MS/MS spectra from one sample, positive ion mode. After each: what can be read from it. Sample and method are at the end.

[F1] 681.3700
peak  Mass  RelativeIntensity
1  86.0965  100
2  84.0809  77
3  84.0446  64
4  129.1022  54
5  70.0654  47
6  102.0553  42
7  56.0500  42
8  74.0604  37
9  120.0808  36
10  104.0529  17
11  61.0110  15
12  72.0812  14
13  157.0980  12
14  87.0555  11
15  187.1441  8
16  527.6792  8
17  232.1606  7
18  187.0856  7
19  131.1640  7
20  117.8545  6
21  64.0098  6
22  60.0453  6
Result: Small ions: 129.1022 C6H13N2O+, 120.0808 C8H10N+, 102.0553 C4H8NO2+, 87.0555 C3H7N2O+, 86.0965 C5H12N+, 84.0809 C5H10N+, 84.0446 C4H6NO+, 74.0604 C3H8NO+, 72.0812 C4H10N+, 70.0654 C4H8N+, 56.0500 C3H6N+. Often a marker: 120.0808 (phenylalanine immonium), 86.0965 (leucine or isoleucine immonium), 84.0809 (lysine or pipecolate immonium); isomers are possible. tR 4.5 min.

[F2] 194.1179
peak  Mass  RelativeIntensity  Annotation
1  194.1176  100  C11H16NO2+ (precursor)
2  135.0441  76  C8H7O2+
3  58.0656  21  C3H8N+
4  107.0493  4  C7H7O+
5  136.0478  2
Result: [M]+ of C11H16NO2; best candidate, uncertain: (4-carboxyphenyl)methyl-trimethylazanium, C[N+](C)(C)Cc1ccc(C(=O)O)cc1. Estimated probability 0.58. tR 3.7 min.
Candidates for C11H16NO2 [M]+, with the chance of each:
  (4-carboxyphenyl)methyl-trimethylazanium, C[N+](C)(C)Cc1ccc(C(=O)O)cc1 0.58
  (3-carboxyphenyl)methyl-trimethylazanium, C[N+](C)(C)Cc1cccc(C(=O)O)c1 0.06
  other 0.36

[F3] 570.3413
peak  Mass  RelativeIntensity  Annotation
1  184.0736  100  C5H15NO4P+
2  104.1071  70  C5H14NO+
3  86.0965  25  C5H12N+
4  70.0655  5  C4H8N+
5  84.0811  4  C5H10N+
6  552.2219  3
7  203.2061  3
8  60.0810  3
9  73.8902  3
Result: A weak lead: LPC 18:1;O3, C26H52NO10P, [M+H]+. Estimated probability 0.94. tR 3.7 min.

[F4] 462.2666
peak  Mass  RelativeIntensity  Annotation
1  126.0220  100  C2H8NO3S+
2  337.2523  87  C24H33O+
3  462.2678  77  C26H40NO4S+ (precursor)
4  227.1437  52  C16H19O+
5  319.2422  43  C24H31+
6  209.1327  43  C16H17+
7  208.0635  36  C7H14NO4S+
8  199.1478  27  C15H19+
9  159.1168  22  C12H15+
10  227.1796  22  C17H23+
11  213.1639  20  C16H21+
12  107.0856  18  C8H11+
13  389.2534  17
14  185.1325  15  C14H17+
15  145.1016  14  C11H13+
16  157.1017  9  C12H13+
17  133.1012  8  C10H13+
18  211.1487  8  C16H19+
19  241.1959  8  C18H25+
20  183.1166  8  C14H15+
21  223.1479  7  C17H19+
22  338.2574  7
23  105.0701  7  C8H9+
24  225.1644  7  C17H21+
25  171.1170  6  C13H15+
26  320.2437  5
27  109.1010  5  C8H13+
28  81.0701  5  C6H9+
29  85.0647  5  C5H9O+
30  215.1805  5  C16H23+
31  147.1163  5  C11H15+
32  271.9942  5
33  119.0855  4  C9H11+
34  229.1596  4  C16H21O+
35  95.0855  4  C7H11+
36  161.1320  4  C12H17+
Result: Tentative composition C26H40NO4S+. May be an in-source fragment. Estimated probability 0.64. tR 4.2 min.

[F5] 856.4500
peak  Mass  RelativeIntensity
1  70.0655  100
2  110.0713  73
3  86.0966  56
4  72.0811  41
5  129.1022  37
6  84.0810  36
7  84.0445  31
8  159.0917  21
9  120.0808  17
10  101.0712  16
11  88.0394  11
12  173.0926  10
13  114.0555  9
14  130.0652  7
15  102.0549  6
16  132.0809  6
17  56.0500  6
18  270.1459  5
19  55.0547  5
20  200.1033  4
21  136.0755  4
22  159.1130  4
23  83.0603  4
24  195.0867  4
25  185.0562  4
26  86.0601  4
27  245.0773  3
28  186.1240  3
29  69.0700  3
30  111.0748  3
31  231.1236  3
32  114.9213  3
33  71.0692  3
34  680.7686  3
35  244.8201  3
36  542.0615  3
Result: Small ions: 173.0926 C7H13N2O3+, 159.0917 C10H11N2+, 132.0809 C9H10N+, 130.0652 C9H8N+, 129.1022 C6H13N2O+, 120.0808 C8H10N+, 114.0555 C5H8NO2+, 110.0713 C5H8N3+, 102.0549 C4H8NO2+, 101.0712 C4H9N2O+, 88.0394 C3H6NO2+, 86.0966 C5H12N+, 84.0810 C5H10N+, 84.0445 C4H6NO+, 72.0811 C4H10N+, 70.0655 C4H8N+, 56.0500 C3H6N+. Often a marker: 159.0917 (tryptophan immonium), 120.0808 (phenylalanine immonium), 110.0713 (histidine immonium); isomers are possible. tR 4.5 min.

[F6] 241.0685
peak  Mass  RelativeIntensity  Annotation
1  181.0474  100  C7H10NaO4+
2  241.0682  70  C9H14NaO6+ (precursor)
3  159.0651  48  C7H11O4+
4  137.1616  6
5  65.9122  5
Result: [M+Na]+ of C9H14O6; probably triacetin, CC(=O)OCC(COC(C)=O)OC(C)=O or a near isomer. Estimated probability 0.81. tR 3.6 min.
Candidates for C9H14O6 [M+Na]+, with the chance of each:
  triacetin, CC(=O)OCC(COC(C)=O)OC(C)=O 0.44
  dimethyl 3-acetyloxypentanedioate, COC(=O)CC(CC(=O)OC)OC(C)=O 0.06
  other 0.50

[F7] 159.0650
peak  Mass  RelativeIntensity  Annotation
1  57.0340  100  C3H5O+
2  159.0654  52  C7H11O4+ (precursor)
3  55.9348  22
4  125.0026  22
5  72.0447  16
6  61.0288  15  C2H5O2+
7  128.9509  8
8  117.9596  8
9  146.9610  8
10  117.0545  7  C5H9O3+
11  153.9566  6
12  106.9920  6
13  72.9375  6
14  53.0391  5  C4H5+
15  97.0077  5
16  90.9767  5
17  135.9453  5
18  131.9743  5
19  88.9683  5
20  113.9642  4
21  127.0967  4
22  97.9227  3
23  112.0758  3
24  98.9950  3
25  116.9855  3
26  74.8777  3
Result: Tentative composition C7H11O4+. Estimated probability 0.74. tR 4.1 min.
Candidates, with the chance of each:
  Glyceryl diacetate, CC(=O)OCC(CO)OC(C)=O as [M+H-H2O]+ 0.28
  (3-acetyloxy-2-hydroxypropyl) acetate, CC(=O)OCC(O)COC(C)=O as [M+H-H2O]+ 0.06
  2-acetyloxyprop-1-enyl acetate, CC(=O)OC=C(C)OC(C)=O as [M+H]+ 0.03
  other 0.63

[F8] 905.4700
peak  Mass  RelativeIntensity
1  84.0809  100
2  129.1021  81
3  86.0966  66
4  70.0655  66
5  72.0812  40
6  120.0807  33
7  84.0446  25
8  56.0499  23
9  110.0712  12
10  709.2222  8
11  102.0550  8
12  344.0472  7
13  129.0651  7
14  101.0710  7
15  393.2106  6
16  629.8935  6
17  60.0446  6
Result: Small ions: 129.1021 C6H13N2O+, 120.0807 C8H10N+, 110.0712 C5H8N3+, 102.0550 C4H8NO2+, 101.0710 C4H9N2O+, 86.0966 C5H12N+, 84.0809 C5H10N+, 84.0446 C4H6NO+, 72.0812 C4H10N+, 70.0655 C4H8N+, 60.0446 C2H6NO+, 56.0499 C3H6N+. Often a marker: 120.0807 (phenylalanine immonium), 86.0966 (leucine or isoleucine immonium), 84.0809 (lysine or pipecolate immonium); isomers are possible. tR 4.3 min.

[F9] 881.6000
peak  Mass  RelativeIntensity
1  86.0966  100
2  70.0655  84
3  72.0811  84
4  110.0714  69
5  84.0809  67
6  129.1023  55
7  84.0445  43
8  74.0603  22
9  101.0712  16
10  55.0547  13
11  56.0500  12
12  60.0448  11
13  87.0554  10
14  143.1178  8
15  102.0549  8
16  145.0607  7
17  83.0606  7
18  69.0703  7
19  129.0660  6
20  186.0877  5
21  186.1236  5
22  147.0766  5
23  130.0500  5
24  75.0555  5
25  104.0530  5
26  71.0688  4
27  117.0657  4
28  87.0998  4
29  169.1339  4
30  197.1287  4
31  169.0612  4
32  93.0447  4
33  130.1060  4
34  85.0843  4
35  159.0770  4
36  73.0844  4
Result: Small ions: 147.0766 C5H11N2O3+, 145.0607 C5H9N2O3+, 143.1178 C7H15N2O+, 129.1023 C6H13N2O+, 129.0660 C5H9N2O2+, 110.0714 C5H8N3+, 102.0549 C4H8NO2+, 101.0712 C4H9N2O+, 87.0554 C3H7N2O+, 86.0966 C5H12N+, 84.0809 C5H10N+, 84.0445 C4H6NO+, 83.0606 C4H7N2+, 74.0603 C3H8NO+, 72.0811 C4H10N+, 70.0655 C4H8N+, 69.0703 C5H9+, 60.0448 C2H6NO+, 56.0500 C3H6N+, 55.0547 C4H7+. Often a marker: 110.0714 (histidine immonium), 86.0966 (leucine or isoleucine immonium), 84.0809 (lysine or pipecolate immonium); isomers are possible. tR 4.0 min.

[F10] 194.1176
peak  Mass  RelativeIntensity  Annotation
1  194.1179  100  C11H16NO2+ (precursor)
2  135.0441  64  C8H7O2+
3  58.0656  22  C3H8N+
4  179.0855  3
5  107.0494  3  C7H7O+
6  136.0475  1
Result: [M]+ of C11H16NO2; best candidate, uncertain: (4-carboxyphenyl)methyl-trimethylazanium, C[N+](C)(C)Cc1ccc(C(=O)O)cc1. Estimated probability 0.58. tR 4.2 min.
Candidates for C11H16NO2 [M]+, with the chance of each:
  (4-carboxyphenyl)methyl-trimethylazanium, C[N+](C)(C)Cc1ccc(C(=O)O)cc1 0.58
  (3-carboxyphenyl)methyl-trimethylazanium, C[N+](C)(C)Cc1cccc(C(=O)O)c1 0.06
  other 0.36

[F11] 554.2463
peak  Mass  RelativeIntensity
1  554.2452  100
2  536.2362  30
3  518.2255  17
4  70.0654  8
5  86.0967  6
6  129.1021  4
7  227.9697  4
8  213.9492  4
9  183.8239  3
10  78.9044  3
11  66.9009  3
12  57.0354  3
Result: Losses from the precursor: H2O to 536.2362, 2 H2O to 518.2255. Small ions: 129.1021 C6H13N2O+, 86.0967 C5H12N+, 70.0654 C4H8N+. Often a marker: 86.0967 (leucine or isoleucine immonium), 70.0654 (proline immonium); isomers are possible. tR 3.7 min.

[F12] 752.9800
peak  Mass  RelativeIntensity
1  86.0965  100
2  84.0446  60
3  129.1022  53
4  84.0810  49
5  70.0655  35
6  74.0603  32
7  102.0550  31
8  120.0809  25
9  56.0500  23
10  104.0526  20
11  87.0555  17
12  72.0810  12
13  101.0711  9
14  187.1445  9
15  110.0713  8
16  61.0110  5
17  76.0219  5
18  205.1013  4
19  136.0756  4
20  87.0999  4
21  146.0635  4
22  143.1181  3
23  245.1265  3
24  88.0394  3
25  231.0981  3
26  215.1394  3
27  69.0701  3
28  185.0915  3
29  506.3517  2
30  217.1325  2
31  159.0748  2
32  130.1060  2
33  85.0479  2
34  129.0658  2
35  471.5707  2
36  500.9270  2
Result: Small ions: 129.1022 C6H13N2O+, 120.0809 C8H10N+, 110.0713 C5H8N3+, 102.0550 C4H8NO2+, 101.0711 C4H9N2O+, 87.0555 C3H7N2O+, 86.0965 C5H12N+, 84.0810 C5H10N+, 84.0446 C4H6NO+, 74.0603 C3H8NO+, 72.0810 C4H10N+, 70.0655 C4H8N+, 56.0500 C3H6N+. Often a marker: 120.0809 (phenylalanine immonium), 86.0965 (leucine or isoleucine immonium), 84.0810 (lysine or pipecolate immonium); isomers are possible. tR 4.5 min.

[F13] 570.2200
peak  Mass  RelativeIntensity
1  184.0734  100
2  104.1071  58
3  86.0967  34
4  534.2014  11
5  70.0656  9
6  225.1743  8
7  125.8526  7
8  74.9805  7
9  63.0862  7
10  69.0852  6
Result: Small ions: 104.1071 C5H14NO+, 86.0967 C5H12N+, 70.0656 C4H8N+. Often a marker: 104.1071 (choline); isomers are possible. Ranked ion formulas (unconfirmed): C21H43NNaO11P2+ (score 0.32, explains 76%). tR 3.8 min.

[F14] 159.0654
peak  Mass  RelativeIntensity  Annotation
1  57.0340  100  C3H5O+
2  159.0655  45  C7H11O4+ (precursor)
3  55.9348  19
4  125.0026  19
5  61.0288  17  C2H5O2+
6  97.0077  15
7  128.9507  11
8  72.0446  7
9  117.0548  7  C5H9O3+
10  135.9458  6
11  146.9613  6
12  114.0549  6
13  117.9597  6
14  72.9374  6
15  125.9615  5
16  90.9476  5
17  131.9744  5
18  117.0700  4
19  106.9918  4
20  90.9769  3
21  91.9304  3
22  113.9635  3
Result: Ion formula C7H11O4+; adduct and structure open. This scan alone may not settle the call. Estimated probability 0.93. tR 3.6 min.
Candidates, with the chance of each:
  Glyceryl diacetate, CC(=O)OCC(CO)OC(C)=O as [M+H-H2O]+ 0.15
  (3-acetyloxy-2-hydroxypropyl) acetate, CC(=O)OCC(O)COC(C)=O as [M+H-H2O]+ 0.09
  2-acetyloxyprop-1-enyl acetate, CC(=O)OC=C(C)OC(C)=O as [M+H]+ 0.05
  [(E)-3-acetyloxyprop-2-enyl] acetate, CC(=O)OC=CCOC(C)=O as [M+H]+ 0.04
  other 0.67

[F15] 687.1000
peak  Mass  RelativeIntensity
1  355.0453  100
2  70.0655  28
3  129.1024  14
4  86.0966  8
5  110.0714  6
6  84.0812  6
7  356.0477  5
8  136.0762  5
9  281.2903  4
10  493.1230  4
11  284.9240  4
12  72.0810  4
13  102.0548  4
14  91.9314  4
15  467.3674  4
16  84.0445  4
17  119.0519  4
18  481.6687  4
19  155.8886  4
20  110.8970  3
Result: Small ions: 129.1024 C6H13N2O+, 110.0714 C5H8N3+, 86.0966 C5H12N+, 84.0812 C5H10N+, 70.0655 C4H8N+. Often a marker: 70.0655 (proline immonium); isomers are possible. tR 3.6 min.

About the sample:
Source: Mus musculus
MS platform: Q Exactive
Study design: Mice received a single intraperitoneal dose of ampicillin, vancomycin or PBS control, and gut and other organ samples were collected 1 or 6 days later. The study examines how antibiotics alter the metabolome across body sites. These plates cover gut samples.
This injection: material: liver; method: reverse phase C18, positive ESI, Q Exactive; extract: methanol-water (1:1)
Study: ABX 3D Mouse Plates 1-16
